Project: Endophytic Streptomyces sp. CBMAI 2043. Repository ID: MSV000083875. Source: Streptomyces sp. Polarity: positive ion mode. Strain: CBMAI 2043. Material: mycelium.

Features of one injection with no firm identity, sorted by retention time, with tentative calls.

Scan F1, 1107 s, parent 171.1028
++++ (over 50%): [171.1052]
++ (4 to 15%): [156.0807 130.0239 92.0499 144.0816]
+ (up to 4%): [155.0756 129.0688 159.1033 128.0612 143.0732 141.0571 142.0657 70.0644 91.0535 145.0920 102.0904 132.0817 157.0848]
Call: Mass differences fit C2H4 to 143.0732. Fragments with one fitting formula: 156.0807 C11H10N+, 142.0657 C10H8N+, 92.0499 C6H6N+. No formula scored well. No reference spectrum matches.

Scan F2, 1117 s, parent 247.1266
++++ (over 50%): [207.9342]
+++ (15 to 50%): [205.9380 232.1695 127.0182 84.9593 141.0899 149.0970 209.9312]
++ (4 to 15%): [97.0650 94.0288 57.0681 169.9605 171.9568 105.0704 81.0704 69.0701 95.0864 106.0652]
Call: Fragments with one fitting formula: 106.0652 C7H8N+, 105.0704 C8H9+, 95.0864 C7H11+, 81.0704 C6H9+, 69.0701 C5H9+. No formula scored well. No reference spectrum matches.

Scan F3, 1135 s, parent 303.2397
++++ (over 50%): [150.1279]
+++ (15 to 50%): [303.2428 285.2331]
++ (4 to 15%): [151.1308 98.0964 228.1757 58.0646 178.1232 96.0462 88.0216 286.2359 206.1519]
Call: Fragments with one fitting formula: 150.1279 C10H16N+, 98.0964 C6H12N+, 58.0646 C3H8N+. Ranked ion formulas (unconfirmed): C19H31N2O+, score 0.36. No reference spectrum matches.

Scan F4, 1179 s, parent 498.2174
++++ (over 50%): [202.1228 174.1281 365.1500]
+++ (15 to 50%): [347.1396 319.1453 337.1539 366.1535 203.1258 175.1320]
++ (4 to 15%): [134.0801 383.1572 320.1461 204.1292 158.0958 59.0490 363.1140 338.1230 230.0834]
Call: Fragments with one fitting formula: 174.1281 C12H16N+, 158.0958 C11H12N+, 59.0490 C3H7O+. No formula scored well. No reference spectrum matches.

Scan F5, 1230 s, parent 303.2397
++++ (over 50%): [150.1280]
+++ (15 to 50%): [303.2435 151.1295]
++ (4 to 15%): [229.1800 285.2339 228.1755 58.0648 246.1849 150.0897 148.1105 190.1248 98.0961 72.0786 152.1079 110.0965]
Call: Fragments with one fitting formula: 150.1280 C10H16N+, 98.0961 C6H12N+, 58.0648 C3H8N+. Ranked ion formulas (unconfirmed): C19H31N2O+, score 0.32. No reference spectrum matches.

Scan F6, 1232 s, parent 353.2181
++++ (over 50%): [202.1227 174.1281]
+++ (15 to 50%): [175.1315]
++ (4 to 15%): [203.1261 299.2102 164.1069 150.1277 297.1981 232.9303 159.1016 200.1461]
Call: Fragments with one fitting formula: 174.1281 C12H16N+. Ranked ion formulas (unconfirmed): C22H29N2O2+, score 0.10. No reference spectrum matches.

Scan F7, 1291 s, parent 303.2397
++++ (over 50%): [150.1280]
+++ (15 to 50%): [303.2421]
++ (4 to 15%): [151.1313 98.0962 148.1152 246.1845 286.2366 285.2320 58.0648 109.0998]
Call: Ranked ion formulas (unconfirmed): C19H31N2O+, score 0.85. Top candidate: [M+H]+ of C19H30N2O. Assuming C19H31N2O+: fragment formulas: 285.2320 C19H29N2+, 246.1845 C16H24NO+, 150.1280 C10H16N+, 98.0962 C6H12N+, 58.0648 C3H8N+. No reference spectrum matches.

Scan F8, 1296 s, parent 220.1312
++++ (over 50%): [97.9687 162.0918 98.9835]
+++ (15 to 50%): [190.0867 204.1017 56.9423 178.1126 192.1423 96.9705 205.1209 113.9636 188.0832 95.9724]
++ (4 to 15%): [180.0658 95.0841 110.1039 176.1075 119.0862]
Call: Ion formula probably C13H18NO2+. Some main peaks are unassigned, so the spectrum may be mixed.
